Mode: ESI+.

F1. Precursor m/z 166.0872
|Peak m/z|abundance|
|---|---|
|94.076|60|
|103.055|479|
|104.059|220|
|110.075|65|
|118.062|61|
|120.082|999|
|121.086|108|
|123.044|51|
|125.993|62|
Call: Mass differences fit CH2O2 to 120.082. Fragments with one fitting formula: 103.055 C8H7+. No confident formula. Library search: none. Eluted at 0.9 min.

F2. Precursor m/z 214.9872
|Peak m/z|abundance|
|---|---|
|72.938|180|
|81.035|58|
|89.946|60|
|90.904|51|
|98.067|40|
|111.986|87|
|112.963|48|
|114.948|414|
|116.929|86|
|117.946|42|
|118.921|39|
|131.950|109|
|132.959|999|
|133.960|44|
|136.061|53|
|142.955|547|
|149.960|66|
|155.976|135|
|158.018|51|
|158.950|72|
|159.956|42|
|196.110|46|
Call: Reads as inorganic or metal-containing ion. Eluted at 1.7 min.

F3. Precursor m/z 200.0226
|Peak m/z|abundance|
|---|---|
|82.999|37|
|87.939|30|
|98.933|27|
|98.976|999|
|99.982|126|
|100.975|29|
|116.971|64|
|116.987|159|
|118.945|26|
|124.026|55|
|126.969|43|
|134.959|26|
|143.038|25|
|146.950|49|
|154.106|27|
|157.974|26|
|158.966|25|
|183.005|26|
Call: Reads as inorganic or metal-containing ion. Eluted at 1.7 min.

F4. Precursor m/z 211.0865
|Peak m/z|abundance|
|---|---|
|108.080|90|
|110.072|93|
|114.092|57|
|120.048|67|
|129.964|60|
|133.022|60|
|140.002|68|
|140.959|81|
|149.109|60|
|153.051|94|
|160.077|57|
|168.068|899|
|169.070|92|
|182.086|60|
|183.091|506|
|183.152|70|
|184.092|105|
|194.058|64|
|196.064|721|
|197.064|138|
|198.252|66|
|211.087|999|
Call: Likely formula C13H10N2O ([M+H]+, ion C13H11N2O+). This scan alone may not settle the call. Eluted at 2.0 min.
Ranked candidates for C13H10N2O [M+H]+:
- Pyocyanin, C[n+]1c2ccccc2nc2c([O-])cccc21, p=18%
- something else, p=82%
Peaks:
- m/z 168.068 C11H8N2+•
- m/z 183.091 C12H11N2+ loss of CO
- m/z 196.064 C12H8N2O+•
- m/z 211.087 precursor

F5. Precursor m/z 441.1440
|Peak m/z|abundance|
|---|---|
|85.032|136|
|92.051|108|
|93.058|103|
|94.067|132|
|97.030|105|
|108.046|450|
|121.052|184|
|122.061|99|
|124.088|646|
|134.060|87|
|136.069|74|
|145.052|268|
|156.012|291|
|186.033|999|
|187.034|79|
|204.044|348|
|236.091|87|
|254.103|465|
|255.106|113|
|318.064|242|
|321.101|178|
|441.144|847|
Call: [M+H]+ of C18H24N4O7S, probably Cc1cc(C)nc(NS(=O)(=O)c2ccc(NC3OC(CO)C(O)C(O)C3O)cc2)n1. Class: Benzene and substituted derivatives. Eluted at 2.0 min.
Ranked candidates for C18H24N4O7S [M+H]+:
- Cc1cc(C)nc(NS(=O)(=O)c2ccc(NC3OC(CO)C(O)C(O)C3O)cc2)n1, p=76%
- something else, p=24%
Peaks:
- m/z 93.058 C6H7N+•
- m/z 121.052 C7H7NO+•
- m/z 122.061 C7H8NO+
- m/z 124.088 C6H10N3+ (piece *Nc1nc(C)cc(C)n1)
- m/z 134.060 C8H8NO+
- m/z 145.052 C7H5N4+
- m/z 156.012 C6H6NO2S+
- m/z 186.033 C6H8N3O2S+ (piece *S(=O)(=O)Nc1nc(C)cc(C)n1)
- m/z 236.091 C12H14NO4+
- m/z 254.103 C12H16NO5+ (piece *c1ccc(NC2OC(CO)C(O)C(O)C2O)cc1)
- m/z 441.144 precursor

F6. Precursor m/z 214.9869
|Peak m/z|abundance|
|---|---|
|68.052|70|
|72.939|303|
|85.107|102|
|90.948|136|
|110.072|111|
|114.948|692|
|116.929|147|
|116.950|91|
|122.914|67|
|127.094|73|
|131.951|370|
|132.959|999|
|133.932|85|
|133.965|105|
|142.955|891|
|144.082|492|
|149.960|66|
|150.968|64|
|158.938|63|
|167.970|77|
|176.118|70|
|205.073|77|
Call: Reads as inorganic or metal-containing ion. Eluted at 2.1 min.

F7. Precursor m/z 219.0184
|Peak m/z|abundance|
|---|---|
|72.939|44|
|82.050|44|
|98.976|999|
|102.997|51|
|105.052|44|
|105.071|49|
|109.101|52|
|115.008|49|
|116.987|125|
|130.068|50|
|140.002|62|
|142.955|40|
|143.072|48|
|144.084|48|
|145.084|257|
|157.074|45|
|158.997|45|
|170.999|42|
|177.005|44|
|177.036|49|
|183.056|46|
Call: Reads as inorganic or metal-containing ion. This scan alone may not settle the call. Eluted at 2.2 min.

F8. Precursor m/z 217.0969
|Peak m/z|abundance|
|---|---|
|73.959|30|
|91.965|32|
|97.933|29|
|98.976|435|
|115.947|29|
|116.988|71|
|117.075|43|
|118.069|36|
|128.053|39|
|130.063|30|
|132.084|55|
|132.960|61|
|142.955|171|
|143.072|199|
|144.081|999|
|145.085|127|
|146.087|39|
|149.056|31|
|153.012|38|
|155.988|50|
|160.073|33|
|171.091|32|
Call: Likely formula C12H12N2O2 ([M+H]+, ion C12H13N2O2+). This scan alone may not settle the call. Eluted at 2.2 min.
Peaks:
- m/z 143.072 C10H9N+•
- m/z 144.081 C10H10N+ loss of C2H3NO2

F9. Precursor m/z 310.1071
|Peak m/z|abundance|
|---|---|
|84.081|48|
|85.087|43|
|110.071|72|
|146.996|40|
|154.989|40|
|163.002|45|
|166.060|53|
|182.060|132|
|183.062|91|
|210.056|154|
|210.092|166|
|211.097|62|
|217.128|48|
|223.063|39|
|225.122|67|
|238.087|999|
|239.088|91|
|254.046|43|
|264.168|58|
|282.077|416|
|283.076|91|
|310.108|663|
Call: Best ion formula, uncertain: C18H16NO4+. Eluted at 2.6 min.
Peaks:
- m/z 182.060 C12H8NO+
- m/z 210.056 C13H8NO2+
- m/z 210.092 C14H12NO+
- m/z 238.087 C15H12NO2+ loss of C3H4O2
- m/z 254.046 C14H8NO4+ loss of C4H8
- m/z 282.077 C16H12NO4+ loss of C2H4
- m/z 310.108 precursor

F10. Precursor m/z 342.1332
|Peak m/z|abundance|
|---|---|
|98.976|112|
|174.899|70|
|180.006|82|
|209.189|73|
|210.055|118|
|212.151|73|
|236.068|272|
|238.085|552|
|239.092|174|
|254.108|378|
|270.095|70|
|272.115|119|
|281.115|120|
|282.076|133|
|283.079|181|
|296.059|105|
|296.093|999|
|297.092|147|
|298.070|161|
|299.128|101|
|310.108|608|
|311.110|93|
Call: Composition C19H20NO5+; not identified further. Eluted at 3.5 min.
Ranked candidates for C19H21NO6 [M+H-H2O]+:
- Oxodipine, CCOC(=O)C1=C(C)NC(C)=C(C(=O)OC)C1c1cccc2c1OCO2, p=23%
- something else, p=77%
Peaks:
- m/z 210.055 C13H8NO2+
- m/z 236.068 C12H12O5+•
- m/z 238.085 C12H14O5+•
- m/z 239.092 C12H15O5+
- m/z 282.076 C16H12NO4+ loss of C3H8O
- m/z 296.093 C17H14NO4+ loss of C2H6O
- m/z 299.128 C18H19O4+ loss of HNCO
- m/z 310.108 C18H16NO4+ loss of CH4O

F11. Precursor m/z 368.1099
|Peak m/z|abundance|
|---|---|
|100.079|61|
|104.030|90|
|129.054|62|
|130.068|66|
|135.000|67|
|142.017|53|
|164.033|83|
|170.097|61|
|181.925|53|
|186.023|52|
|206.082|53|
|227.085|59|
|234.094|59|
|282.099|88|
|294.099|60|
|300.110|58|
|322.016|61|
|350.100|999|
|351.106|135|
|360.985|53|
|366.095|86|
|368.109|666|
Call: Best ion formula, uncertain: C18H19NNaO6+. This scan alone may not settle the call. Eluted at 3.9 min.
Peaks:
- m/z 129.054 C6H9O3+
- m/z 170.097 C12H12N+
- m/z 206.082 C11H12NO3+
- m/z 282.099 C13H16NO6+ loss of C5H3Na
- m/z 294.099 C14H16NO6+ loss of C4H3Na
- m/z 350.100 C18H17NNaO5+ loss of H2O
- m/z 368.109 precursor

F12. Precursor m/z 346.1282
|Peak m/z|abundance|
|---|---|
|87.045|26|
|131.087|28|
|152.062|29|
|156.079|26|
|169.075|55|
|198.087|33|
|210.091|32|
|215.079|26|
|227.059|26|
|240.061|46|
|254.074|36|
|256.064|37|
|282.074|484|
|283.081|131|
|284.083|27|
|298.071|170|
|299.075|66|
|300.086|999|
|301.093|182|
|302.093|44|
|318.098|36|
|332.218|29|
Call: Best ion formula, uncertain: C18H20NO6+. This scan alone may not settle the call. Eluted at 3.9 min.

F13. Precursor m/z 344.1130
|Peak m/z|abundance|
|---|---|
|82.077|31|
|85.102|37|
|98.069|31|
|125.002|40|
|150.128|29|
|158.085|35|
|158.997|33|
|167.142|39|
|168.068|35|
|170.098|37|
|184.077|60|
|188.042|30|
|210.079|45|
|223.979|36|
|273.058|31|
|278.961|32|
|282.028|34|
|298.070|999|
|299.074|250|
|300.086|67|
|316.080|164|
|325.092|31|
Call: Reads as metal adduct ion. Eluted at 4.0 min.

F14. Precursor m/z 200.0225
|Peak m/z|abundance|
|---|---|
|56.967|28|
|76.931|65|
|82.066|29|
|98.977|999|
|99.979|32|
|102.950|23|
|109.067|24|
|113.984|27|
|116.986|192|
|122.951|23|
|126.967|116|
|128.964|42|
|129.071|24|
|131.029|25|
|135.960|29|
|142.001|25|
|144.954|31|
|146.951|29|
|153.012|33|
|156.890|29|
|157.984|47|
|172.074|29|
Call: Reads as inorganic or metal-containing ion. Eluted at 4.1 min.

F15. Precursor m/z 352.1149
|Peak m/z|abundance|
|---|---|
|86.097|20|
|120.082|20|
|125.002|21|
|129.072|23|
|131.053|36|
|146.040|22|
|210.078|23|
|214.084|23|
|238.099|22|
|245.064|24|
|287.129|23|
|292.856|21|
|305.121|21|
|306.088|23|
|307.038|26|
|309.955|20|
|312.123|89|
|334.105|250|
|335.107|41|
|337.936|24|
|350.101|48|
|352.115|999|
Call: Best ion formula, uncertain: C18H19NNaO5+. This scan alone may not settle the call. Eluted at 4.5 min.
Ranked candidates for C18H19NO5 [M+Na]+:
- 4,5-dimethoxy-2-(3-phenylpropanoylamino)benzoic acid, COc1cc(NC(=O)CCc2ccccc2)c(C(=O)O)cc1OC, p=17%
- something else, p=83%
Peaks:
- m/z 86.097 C5H12N+
- m/z 214.084 C11H13NNaO2+
- m/z 287.129 C17H19O4+ loss of CNNaO
- m/z 312.123 C18H18NO4+ loss of HNaO
- m/z 334.105 C18H17NNaO4+ loss of H2O
- m/z 352.115 precursor

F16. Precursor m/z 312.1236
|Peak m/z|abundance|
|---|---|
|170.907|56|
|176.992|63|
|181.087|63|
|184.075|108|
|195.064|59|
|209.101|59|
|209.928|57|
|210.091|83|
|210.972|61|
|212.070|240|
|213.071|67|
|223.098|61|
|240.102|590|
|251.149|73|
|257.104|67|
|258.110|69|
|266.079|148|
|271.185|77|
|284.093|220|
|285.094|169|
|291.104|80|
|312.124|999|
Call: Best ion formula, uncertain: C18H18NO4+. Eluted at 4.5 min.
Peaks:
- m/z 181.087 C10H13O3+
- m/z 210.091 C14H12NO+
- m/z 212.070 C13H10NO2+
- m/z 240.102 C15H14NO2+ loss of C3H4O2
- m/z 257.104 C15H15NO3+•
- m/z 284.093 C16H14NO4+ loss of C2H4
- m/z 312.124 precursor

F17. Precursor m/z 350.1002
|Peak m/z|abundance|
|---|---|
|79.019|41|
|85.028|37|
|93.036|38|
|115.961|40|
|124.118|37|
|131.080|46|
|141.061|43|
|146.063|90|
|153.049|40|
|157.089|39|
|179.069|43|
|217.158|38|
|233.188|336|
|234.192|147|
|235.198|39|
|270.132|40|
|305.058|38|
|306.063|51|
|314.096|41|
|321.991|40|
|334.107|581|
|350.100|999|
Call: Best ion formula, uncertain: C18H17NNaO5+. This scan alone may not settle the call. Eluted at 4.6 min.

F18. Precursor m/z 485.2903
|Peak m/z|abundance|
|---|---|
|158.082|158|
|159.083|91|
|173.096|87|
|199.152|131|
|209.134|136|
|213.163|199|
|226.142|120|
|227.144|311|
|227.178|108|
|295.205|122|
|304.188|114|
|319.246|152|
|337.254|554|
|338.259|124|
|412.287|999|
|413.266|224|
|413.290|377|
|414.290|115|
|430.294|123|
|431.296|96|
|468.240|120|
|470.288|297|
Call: Fragments with one fitting formula: 158.082 C7H12NO3+. No confident formula. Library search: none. Eluted at 4.7 min.

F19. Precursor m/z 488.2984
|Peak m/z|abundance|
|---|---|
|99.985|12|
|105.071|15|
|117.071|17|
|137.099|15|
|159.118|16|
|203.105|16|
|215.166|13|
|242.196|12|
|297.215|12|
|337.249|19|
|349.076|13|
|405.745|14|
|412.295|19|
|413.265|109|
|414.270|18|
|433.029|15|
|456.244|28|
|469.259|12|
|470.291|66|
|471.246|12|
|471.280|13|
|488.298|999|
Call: [M+Na]+ of C26H43NO6; probably glycocholic acid, CC(CCC(=O)NCC(=O)O)C1CCC2C3C(O)CC4CC(O)CCC4(C)C3CC(O)C12C or a near isomer. Eluted at 4.7 min.

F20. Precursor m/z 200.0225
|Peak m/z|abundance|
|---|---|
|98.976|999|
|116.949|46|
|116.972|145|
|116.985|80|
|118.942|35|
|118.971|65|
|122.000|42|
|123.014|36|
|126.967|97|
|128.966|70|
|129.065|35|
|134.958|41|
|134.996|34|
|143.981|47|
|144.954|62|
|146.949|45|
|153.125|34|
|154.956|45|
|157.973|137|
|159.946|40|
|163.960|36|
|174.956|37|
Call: Reads as inorganic or metal-containing ion. Eluted at 5.1 min.

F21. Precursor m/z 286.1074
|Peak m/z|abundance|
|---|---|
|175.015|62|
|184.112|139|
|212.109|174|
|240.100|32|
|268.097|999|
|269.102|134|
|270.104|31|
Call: [M+H]+ of C16H15NO4, probably Coumarin 343, O=C(O)c1cc2cc3c4c(c2oc1=O)CCCN4CCC3. Class: Coumarins and derivatives. Eluted at 5.2 min.
Ranked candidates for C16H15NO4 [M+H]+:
- Coumarin 343, O=C(O)c1cc2cc3c4c(c2oc1=O)CCCN4CCC3, p=82%
- something else, p=18%
Peaks:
- m/z 184.112 C13H14N+
- m/z 268.097 C16H14NO3+ loss of H2O

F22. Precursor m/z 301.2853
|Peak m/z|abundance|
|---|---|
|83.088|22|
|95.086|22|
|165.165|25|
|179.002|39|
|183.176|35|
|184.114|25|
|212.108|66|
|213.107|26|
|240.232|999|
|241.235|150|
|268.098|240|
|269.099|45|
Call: Tentatively lauramidopropyl dimethylamine oxide, CCCCCCCCCCCC(=O)NCCC[N+](C)(C)[O-] or a related isomer (C17H36N2O2, [M+H]+). Eluted at 5.2 min.
Ranked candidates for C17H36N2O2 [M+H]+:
- lauramidopropyl dimethylamine oxide, CCCCCCCCCCCC(=O)NCCC[N+](C)(C)[O-], p=67%
- something else, p=33%
Peaks:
- m/z 240.232 C15H30NO+ loss of C2H7NO

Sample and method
MS platform: impact
This injection: run type: medium control; time: 72 h; medium: Romling artificial sputum medium; setting: static 24-well plate, 37 C
Dataset: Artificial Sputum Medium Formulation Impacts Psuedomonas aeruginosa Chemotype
